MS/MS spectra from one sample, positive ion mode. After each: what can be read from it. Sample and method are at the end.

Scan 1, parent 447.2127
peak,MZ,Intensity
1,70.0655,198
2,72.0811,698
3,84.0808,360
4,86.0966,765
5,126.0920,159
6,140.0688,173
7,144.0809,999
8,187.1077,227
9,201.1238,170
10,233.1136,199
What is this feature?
Fragments with one fitting formula: 144.0809 C10H10N+, 126.0920 C7H12NO+, 86.0966 C5H12N+, 84.0808 C5H10N+, 72.0811 C4H10N+, 70.0655 C4H8N+. Formula candidates: C23H31N2O7+ (score 0.43, explains 92%). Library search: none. RT = 49 s

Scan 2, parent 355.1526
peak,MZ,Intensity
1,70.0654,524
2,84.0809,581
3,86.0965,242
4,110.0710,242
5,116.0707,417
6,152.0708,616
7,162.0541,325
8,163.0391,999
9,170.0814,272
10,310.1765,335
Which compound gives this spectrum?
Fragments with one fitting formula: 170.0814 C8H12NO3+, 152.0708 C8H10NO2+, 116.0707 C5H10NO2+, 110.0710 C5H8N3+, 86.0965 C5H12N+, 84.0809 C5H10N+, 70.0654 C4H8N+. Formula candidates: C15H24N4O4P+ (score 0.14, explains 100%). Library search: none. RT = 52 s

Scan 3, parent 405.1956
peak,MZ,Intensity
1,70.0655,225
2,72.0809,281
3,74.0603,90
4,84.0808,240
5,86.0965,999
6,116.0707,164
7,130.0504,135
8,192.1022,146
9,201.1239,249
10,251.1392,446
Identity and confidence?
Fragments with one fitting formula: 130.0504 C5H8NO3+, 116.0707 C5H10NO2+, 86.0965 C5H12N+, 84.0808 C5H10N+, 74.0603 C3H8NO+, 72.0809 C4H10N+, 70.0655 C4H8N+. Formula candidates: C20H29N4O3S+ (score 0.10, explains 97%). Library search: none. RT = 52 s

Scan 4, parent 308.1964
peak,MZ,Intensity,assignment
1,70.0654,90,C4H8N+
2,84.0809,341,C5H10N+
3,102.0912,103,C5H12NO+
4,130.0862,151,C6H12NO2+
5,137.1074,192,C8H13N2+
6,163.0390,170,C9H7O3+
7,188.0710,112,
8,264.2065,74,C15H26N3O+
9,274.0697,73,
10,308.1960,999,precursor
Best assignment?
Best ion formula, uncertain: C16H26N3O3+. This scan alone may not settle the call. (p = 0.76). RT = 53 s

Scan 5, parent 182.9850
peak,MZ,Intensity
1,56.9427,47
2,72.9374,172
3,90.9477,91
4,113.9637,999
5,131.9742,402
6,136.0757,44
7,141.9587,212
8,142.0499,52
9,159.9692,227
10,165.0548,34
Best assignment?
Likely inorganic or metal-containing ion. (p = 0.80). RT = 55 s

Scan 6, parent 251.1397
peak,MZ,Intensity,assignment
1,70.0655,339,C4H8N+
2,72.0811,178,C4H10N+
3,84.0810,365,C5H10N+
4,86.0966,362,C5H12N+
5,104.1069,623,C5H14NO+
6,120.0805,232,C8H10N+
7,132.1016,163,C6H14NO2+
8,147.0441,999,C9H7O2+
9,233.1287,179,C13H17N2O2+
10,251.1382,601,precursor
What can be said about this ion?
[M+H]+ of C13H18N2O3; best candidate, uncertain: Caffeoyl putrescin, NCCCCNC(=O)C=Cc1ccc(O)c(O)c1. This scan alone may not settle the call. (p = 0.51). RT = 55 s.
Possible structures for C13H18N2O3 [M+H]+ (probability): Caffeoyl putrescin, NCCCCNC(=O)C=Cc1ccc(O)c(O)c1: 51%; something else: 49%

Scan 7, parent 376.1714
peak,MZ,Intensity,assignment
1,70.0655,258,C4H8N+
2,84.0446,354,C4H6NO+
3,84.0810,398,C5H10N+
4,86.0965,999,C5H12N+
5,102.0550,688,C4H8NO2+
6,130.0500,278,C5H8NO3+
7,132.1019,455,C6H14NO2+
8,182.0446,265,C8H8NO4+
9,217.0818,668,C8H13N2O5+
10,245.0767,495,C9H13N2O6+
Best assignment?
[M+H]+ of C15H25N3O8; a weak lead is Asp-Glu-Leu, CC(C)CC(NC(=O)C(CCC(=O)O)NC(=O)C(N)CC(=O)O)C(=O)O or something close to it. (p = 0.50). RT = 58 s.
Possible structures for C15H25N3O8 [M+H]+ (probability): Asp-Glu-Ile, CCC(C)C(NC(=O)C(CCC(=O)O)NC(=O)C(N)CC(=O)O)C(=O)O: 9%; Asp-Glu-Leu, CC(C)CC(NC(=O)C(CCC(=O)O)NC(=O)C(N)CC(=O)O)C(=O)O: 8%; something else: 83%

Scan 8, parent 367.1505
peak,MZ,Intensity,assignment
1,70.0655,175,C4H8N+
2,84.0807,251,C5H10N+
3,116.0707,205,C5H10NO2+
4,120.0809,242,C8H10N+
5,144.0807,999,C10H10N+
6,188.0704,307,C11H10NO2+
7,217.0972,755,C12H13N2O2+
8,264.0176,222,
9,282.0285,217,
10,367.1509,266,precursor
Identity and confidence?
[M+H]+ of C17H22N2O7; a weak lead is 1-beta-D-Glucopyranosyl-L-tryptophan, NC(Cc1cn(C2OC(CO)C(O)C(O)C2O)c2ccccc12)C(=O)O or something close to it. (p = 0.66). RT = 62 s.
Possible structures for C17H22N2O7 [M+H]+ (probability): 1-beta-D-Glucopyranosyl-L-tryptophan, NC(Cc1cn(C2OC(CO)C(O)C(O)C2O)c2ccccc12)C(=O)O: 19%; Tryptophan 2-C-mannoside, NC(Cc1c(C2OC(CO)C(O)C(O)C2O)[nH]c2ccccc12)C(=O)O: 7%; something else: 74%

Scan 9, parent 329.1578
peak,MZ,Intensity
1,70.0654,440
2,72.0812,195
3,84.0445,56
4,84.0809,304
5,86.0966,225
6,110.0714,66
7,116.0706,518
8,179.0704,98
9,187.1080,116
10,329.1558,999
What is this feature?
Fragments with one fitting formula: 116.0706 C5H10NO2+, 86.0966 C5H12N+, 84.0809 C5H10N+, 84.0445 C4H6NO+, 72.0812 C4H10N+, 70.0654 C4H8N+. No formula scored well. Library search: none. RT = 66 s

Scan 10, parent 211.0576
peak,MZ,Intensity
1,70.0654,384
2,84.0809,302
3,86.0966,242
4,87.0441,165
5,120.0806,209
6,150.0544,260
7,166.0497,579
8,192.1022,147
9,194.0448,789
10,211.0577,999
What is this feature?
Fragments with one fitting formula: 87.0441 C4H7O2+. No formula scored well. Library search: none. RT = 66 s

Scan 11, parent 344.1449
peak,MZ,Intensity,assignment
1,70.0290,342,C3H4NO+
2,70.0654,221,C4H8N+
3,84.0808,189,C5H10N+
4,86.0965,999,C5H12N+
5,132.1018,256,C6H14NO2+
6,157.0609,130,C6H9N2O3+
7,181.0494,142,C9H9O4+
8,185.0557,257,C7H9N2O4+
9,213.0506,166,C8H9N2O5+
10,298.1389,351,C13H20N3O5+
What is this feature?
Likely formula C14H21N3O7 ([M+H]+, ion C14H22N3O7+). This scan alone may not settle the call. (p = 0.80). RT = 68 s

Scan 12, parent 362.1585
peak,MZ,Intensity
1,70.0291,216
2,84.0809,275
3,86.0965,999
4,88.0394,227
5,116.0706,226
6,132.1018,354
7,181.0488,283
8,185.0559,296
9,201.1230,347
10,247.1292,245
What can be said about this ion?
Fragments with one fitting formula: 116.0706 C5H10NO2+, 88.0394 C3H6NO2+, 86.0965 C5H12N+, 84.0809 C5H10N+, 70.0291 C3H4NO+. No formula scored well. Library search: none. RT = 69 s

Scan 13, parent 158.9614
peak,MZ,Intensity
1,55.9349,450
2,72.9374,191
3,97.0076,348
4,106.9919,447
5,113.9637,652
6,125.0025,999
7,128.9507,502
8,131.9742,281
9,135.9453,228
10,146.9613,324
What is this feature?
Likely inorganic or metal-containing ion. (p = 0.80). RT = 71 s

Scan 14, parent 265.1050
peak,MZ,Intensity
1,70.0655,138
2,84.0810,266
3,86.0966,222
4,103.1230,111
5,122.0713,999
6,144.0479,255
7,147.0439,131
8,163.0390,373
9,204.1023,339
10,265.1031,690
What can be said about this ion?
Fragments with one fitting formula: 103.1230 C5H15N2+, 86.0966 C5H12N+, 84.0810 C5H10N+, 70.0655 C4H8N+. No formula scored well. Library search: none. RT = 73 s

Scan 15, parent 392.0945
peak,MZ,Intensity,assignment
1,57.0705,77,C4H9+
2,71.0858,103,C5H11+
3,84.0811,86,C5H10N+
4,86.0964,61,C5H12N+
5,149.0234,592,C8H5O3+
6,150.0269,58,
7,167.0337,52,C8H7O4+
8,230.0416,61,C10H9NNaO4+
9,302.0633,84,C13H13NNaO6+
10,392.0950,999,precursor
Identity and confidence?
Likely formula C16H19NO9 ([M+Na]+, ion C16H19NNaO9+). Another ion of the same compound would help confirm this. (p = 0.88). RT = 73 s

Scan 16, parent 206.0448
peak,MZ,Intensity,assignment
1,105.0699,64,
2,119.0855,142,
3,129.0699,70,
4,143.0857,91,
5,147.0805,299,
6,159.1575,66,
7,178.0499,986,C9H8NO3+
8,179.0535,109,
9,189.0902,65,
10,206.0447,999,precursor
Best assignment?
[M+H]+ of C10H7NO4, probably xanthurenic acid, O=C(O)c1cc(O)c2cccc(O)c2n1. (p = 0.89). RT = 75 s.
Possible structures for C10H7NO4 [M+H]+ (probability): xanthurenic acid, O=C(O)c1cc(O)c2cccc(O)c2n1: 89%; something else: 11%

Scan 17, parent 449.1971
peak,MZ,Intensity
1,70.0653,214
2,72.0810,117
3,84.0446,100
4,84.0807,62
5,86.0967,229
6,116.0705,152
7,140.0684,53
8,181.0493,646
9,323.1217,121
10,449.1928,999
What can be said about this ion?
Fragments with one fitting formula: 116.0705 C5H10NO2+, 86.0967 C5H12N+, 84.0807 C5H10N+, 84.0446 C4H6NO+, 72.0810 C4H10N+, 70.0653 C4H8N+. No formula scored well. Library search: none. RT = 76 s

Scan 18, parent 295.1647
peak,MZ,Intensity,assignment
1,69.0338,154,C4H5O+
2,70.0654,134,C4H8N+
3,84.0810,225,C5H10N+
4,86.0965,999,C5H12N+
5,100.0755,221,C5H10NO+
6,120.0810,147,C8H10N+
7,148.0394,198,C8H6NO2+
8,162.0552,215,C9H8NO2+
9,182.0818,137,C9H12NO3+
10,279.1344,169,C14H19N2O4+
What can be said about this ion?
[M+H]+ of C15H22N2O4; probably H-Leu-Tyr-OH, CC(C)CC(N)C(=O)NC(Cc1ccc(O)cc1)C(=O)O or a near isomer. Class: Carboxylic acids and derivatives. (p = 0.80). RT = 78 s.
Possible structures for C15H22N2O4 [M+H]+ (probability): H-Leu-Tyr-OH, CC(C)CC(N)C(=O)NC(Cc1ccc(O)cc1)C(=O)O: 31%; Ile-Tyr, CCC(C)C(N)C(=O)NC(Cc1ccc(O)cc1)C(=O)O: 9%; something else: 60%

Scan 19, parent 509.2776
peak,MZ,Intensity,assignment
1,70.0654,246,C4H8N+
2,84.0808,259,C5H10N+
3,86.0600,215,C4H8NO+
4,112.1121,683,C7H14N+
5,120.0808,461,C8H10N+
6,129.1385,999,C7H17N2+
7,177.0545,247,C10H9O3+
8,189.0872,639,C7H13N2O4+
9,364.1178,340,C21H18NO5+
10,509.2761,857,precursor
Identity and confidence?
Likely formula C28H36N4O5 ([M+H]+, ion C28H37N4O5+). This scan alone may not settle the call. (p = 0.86). RT = 80 s

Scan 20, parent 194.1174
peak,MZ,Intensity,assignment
1,58.0656,153,C3H8N+
2,107.0491,28,C7H7O+
3,135.0440,467,C8H7O2+
4,136.0475,49,
5,139.1229,235,
6,145.0283,45,
7,149.1074,31,
8,167.1179,157,
9,177.0545,99,
10,194.1175,999,precursor
Best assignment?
Likely formula C11H15NO2 ([M+H]+, ion C11H16NO2+). (p = 0.82). RT = 82 s

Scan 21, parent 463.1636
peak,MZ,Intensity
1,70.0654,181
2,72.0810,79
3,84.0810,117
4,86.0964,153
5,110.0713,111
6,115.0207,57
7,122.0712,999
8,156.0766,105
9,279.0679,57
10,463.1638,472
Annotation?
Fragments with one fitting formula: 156.0766 C6H10N3O2+, 86.0964 C5H12N+, 84.0810 C5H10N+, 72.0810 C4H10N+, 70.0654 C4H8N+. Formula candidates: C21H27N4O6S+ (score 0.13, explains 100%). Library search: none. RT = 85 s

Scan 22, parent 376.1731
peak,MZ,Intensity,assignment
1,70.0655,103,C4H8N+
2,84.0446,154,C4H6NO+
3,84.0808,134,C5H10N+
4,86.0965,999,C5H12N+
5,88.0394,99,C3H6NO2+
6,102.0549,127,C4H8NO2+
7,132.1018,531,C6H14NO2+
8,181.0606,190,C8H9N2O3+
9,188.0703,195,C11H10NO2+
10,199.0711,125,C8H11N2O4+
What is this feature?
[M+H]+ of C15H25N3O8; a weak lead is Glu-Asp-Ile, CCC(C)C(NC(=O)C(CC(=O)O)NC(=O)C(N)CCC(=O)O)C(=O)O or something close to it. Class: Polypeptides. (p = 0.52). RT = 88 s.
Possible structures for C15H25N3O8 [M+H]+ (probability): Glu-Asp-Ile, CCC(C)C(NC(=O)C(CC(=O)O)NC(=O)C(N)CCC(=O)O)C(=O)O: 28%; Glu-Asp-Leu, CC(C)CC(NC(=O)C(CC(=O)O)NC(=O)C(N)CCC(=O)O)C(=O)O: 5%; something else: 67%

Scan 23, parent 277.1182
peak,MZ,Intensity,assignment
1,70.0655,630,C4H8N+
2,72.0812,559,C4H10N+
3,84.0809,693,C5H10N+
4,174.1488,433,
5,176.0709,421,C10H10NO2+
6,186.0913,598,C12H12NO+
7,219.1129,693,C12H15N2O2+
8,231.1130,491,C13H15N2O2+
9,260.1032,563,
10,277.1179,999,precursor
Which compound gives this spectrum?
Likely formula C14H16N2O4 ([M+H]+, ion C14H17N2O4+). (p = 0.76). RT = 90 s

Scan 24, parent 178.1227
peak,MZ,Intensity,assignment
1,58.0656,220,C3H8N+
2,91.0542,113,C7H7+
3,117.0335,44,
4,119.0491,477,C8H7O+
5,120.0525,42,
6,136.0393,20,
7,145.0282,132,
8,146.0312,21,
9,149.0597,18,
10,178.1226,999,precursor
Best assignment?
Likely formula C11H15NO ([M+H]+, ion C11H16NO+). This scan alone may not settle the call. (p = 0.83). RT = 96 s

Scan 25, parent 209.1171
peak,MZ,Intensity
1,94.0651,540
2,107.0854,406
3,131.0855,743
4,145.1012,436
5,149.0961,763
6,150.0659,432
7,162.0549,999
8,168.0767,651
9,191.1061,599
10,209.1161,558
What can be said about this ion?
Neutral losses: H2O to 191.1061, C2H4O2 to 149.0961, CH2O2 + H2O to 145.1012. Fragments with one fitting formula: 145.1012 C11H13+, 131.0855 C10H11+, 107.0854 C8H11+. No formula scored well. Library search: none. RT = 110 s

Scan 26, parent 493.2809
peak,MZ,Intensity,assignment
1,84.0809,221,C5H10N+
2,98.0965,351,C6H12N+
3,100.0757,272,C5H10NO+
4,112.1121,151,C7H14N+
5,155.1179,300,C8H15N2O+
6,169.1335,140,C9H17N2O+
7,214.1914,155,C11H24N3O+
8,251.0701,338,C16H11O3+
9,265.0856,232,C17H13O3+
10,493.2809,999,precursor
Best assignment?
[M+H]+ of C28H36N4O4; a weak lead is O=C1C2c3cc(ccc3OC2c2ccc(O)cc2)C2CC(O)=NCCCN1CCCCNCCCN2 or something close to it. (p = 0.51). RT = 117 s.
Possible structures for C28H36N4O4 [M+H]+ (probability): O=C1C2c3cc(ccc3OC2c2ccc(O)cc2)C2CC(O)=NCCCN1CCCCNCCCN2: 35%; O=C1CC2NCCCNCCCCN(CCCN1)C(=O)C=Cc1ccc(O)c(c1)Oc1ccc2cc1: 12%; O=C1CC2NCCCNCCCCN(CCCN1)C(=O)C1c3c(cccc32)OC1c1ccc(O)cc1: 11%; O=C1CC2NCCCCNCCCN(CCCN1)C(=O)C1c3cc2ccc3OC1c1ccc(O)cc1: 6%; something else: 36%

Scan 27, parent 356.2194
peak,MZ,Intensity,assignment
1,70.0655,115,C4H8N+
2,86.0965,122,C5H12N+
3,110.0713,320,C5H8N3+
4,114.0662,150,C4H8N3O+
5,152.0818,147,C7H10N3O+
6,253.1368,162,
7,268.2016,301,C14H26N3O2+
8,310.2119,170,C16H28N3O3+
9,314.2071,170,C15H28N3O4+
10,356.2181,999,precursor
Identity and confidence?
[M+H]+ of C17H29N3O5; best candidate, uncertain: N(alpha)-acetyl-N(tele)-(1,4-dihydroxynonan-3-yl)-histidine, CCCCCC(O)C(CCO)n1cnc(CC(NC(C)=O)C(=O)O)c1. Class: Carboxylic acids and derivatives. (p = 0.53). RT = 117 s.
Possible structures for C17H29N3O5 [M+H]+ (probability): N(alpha)-acetyl-N(tele)-(1,4-dihydroxynonan-3-yl)-histidine, CCCCCC(O)C(CCO)n1cnc(CC(NC(C)=O)C(=O)O)c1: 53%; something else: 47%

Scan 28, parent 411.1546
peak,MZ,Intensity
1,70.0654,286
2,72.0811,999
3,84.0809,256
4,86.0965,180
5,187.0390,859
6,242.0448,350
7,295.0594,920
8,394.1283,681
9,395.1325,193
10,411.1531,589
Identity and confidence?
Neutral losses: NH3 to 394.1283. Formula candidates: C22H23N2O6+ (score 0.89, explains 85%). If C22H23N2O6+: peaks explained: 394.1283 C22H20NO6+, 295.0594 C17H11O5+, 242.0448 C13H8NO4+, 187.0390 C11H7O3+, 86.0965 C5H12N+, 84.0809 C5H10N+, 72.0811 C4H10N+, 70.0654 C4H8N+. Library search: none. RT = 118 s

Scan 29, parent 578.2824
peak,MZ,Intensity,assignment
1,70.0655,194,C4H8N+
2,84.0810,103,C5H10N+
3,86.0965,92,C5H12N+
4,110.0715,115,C5H8N3+
5,138.0529,126,C5H9NNaO2+
6,295.1509,141,
7,334.1732,85,
8,338.1677,165,
9,481.2268,158,
10,578.2798,999,precursor
What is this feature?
Likely formula C25H41N5O9 ([M+Na]+, ion C25H41N5NaO9+). (p = 0.89). RT = 120 s

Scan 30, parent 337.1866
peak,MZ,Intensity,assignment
1,114.1025,168,C5H12N3+
2,115.0865,56,C5H11N2O+
3,131.1290,60,C5H15N4+
4,147.0440,41,C9H7O2+
5,175.0389,260,C10H7O3+
6,207.0652,999,C11H11O4+
7,208.0684,122,
8,278.1370,37,
9,320.1603,71,C16H22N3O4+
10,337.1866,606,precursor
What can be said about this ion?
[M+H]+ of C16H24N4O4; best candidate, uncertain: Sinapoylagmatine, COc1cc(C=CC(=O)NCCCCN=C(N)N)cc(OC)c1O. Class: Cinnamic acids and derivatives. (p = 0.64). RT = 122 s.
Possible structures for C16H24N4O4 [M+H]+ (probability): Sinapoylagmatine, COc1cc(C=CC(=O)NCCCCN=C(N)N)cc(OC)c1O: 64%; something else: 36%

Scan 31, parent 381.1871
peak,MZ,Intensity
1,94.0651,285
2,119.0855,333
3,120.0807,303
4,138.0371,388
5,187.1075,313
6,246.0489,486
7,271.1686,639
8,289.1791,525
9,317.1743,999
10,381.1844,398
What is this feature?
Fragments with one fitting formula: 120.0807 C8H10N+, 119.0855 C9H11+, 94.0651 C6H8N+. No formula scored well. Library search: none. RT = 128 s

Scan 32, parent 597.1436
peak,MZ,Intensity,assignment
1,91.0542,46,C7H7+
2,119.0491,168,C8H7O+
3,147.0440,197,C9H7O2+
4,148.0477,15,
5,157.0398,17,
6,175.0390,624,C10H7O3+
7,176.0423,68,
8,181.0493,68,C9H9O4+
9,207.0652,999,C11H11O4+
10,208.0685,121,
Identity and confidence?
Best ion formula, uncertain: C26H29O16+. Class: Organooxygen compounds. (p = 0.79). RT = 129 s

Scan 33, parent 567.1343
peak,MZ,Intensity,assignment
1,86.0965,10,
2,117.0334,41,C8H5O+
3,145.0283,387,C9H5O2+
4,146.0317,37,
5,149.0596,19,
6,177.0545,999,C10H9O3+
7,178.0579,101,
8,181.0493,180,C9H9O4+
9,182.0528,15,
Which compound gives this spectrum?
Best ion formula, uncertain: C25H27O15+. (p = 0.66). RT = 134 s.
Possible structures for C25H26O15 [M+H]+ (probability): COc1cc(C=CC(=O)OC(C(=O)O)C(O)C(O)C(OC(=O)c2cc(OC)c(O)c(OC)c2)C(=O)O)ccc1O (in silico): 13%; something else: 87%

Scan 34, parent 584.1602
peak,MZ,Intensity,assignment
1,70.0654,16,
2,86.0964,12,
3,117.0333,23,
4,145.0284,254,C9H5O2+
5,146.0318,22,
6,177.0546,999,C10H9O3+
7,178.0579,95,
8,181.0494,176,C9H9O4+
9,182.0527,15,
10,195.0649,22,
What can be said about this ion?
Best ion formula, uncertain: C25H30NO15+. (p = 0.87). RT = 135 s.
Possible structures for C25H26O15 [M+NH4]+ (probability): COc1cc(C=CC(=O)OC(C(=O)O)C(O)C(O)C(OC(=O)c2cc(OC)c(O)c(OC)c2)C(=O)O)ccc1O (in silico): 9%; COc1cc(C=CC(=O)OC(C(O)C(=O)O)C(O)C(OC(=O)c2cc(OC)c(O)c(OC)c2)C(=O)O)ccc1O (in silico): 4%; something else: 87%

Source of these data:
Species: Mus musculus
Mass spectrometer: Q Exactive
Study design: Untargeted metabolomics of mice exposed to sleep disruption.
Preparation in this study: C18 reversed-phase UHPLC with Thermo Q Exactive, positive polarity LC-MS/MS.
Treatment: sleep disruption (group not specified)
Strain: C57BL/6N
Method: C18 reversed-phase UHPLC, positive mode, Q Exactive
Title: ONR MouseStudy
Keywords: Sleep disruption
Repository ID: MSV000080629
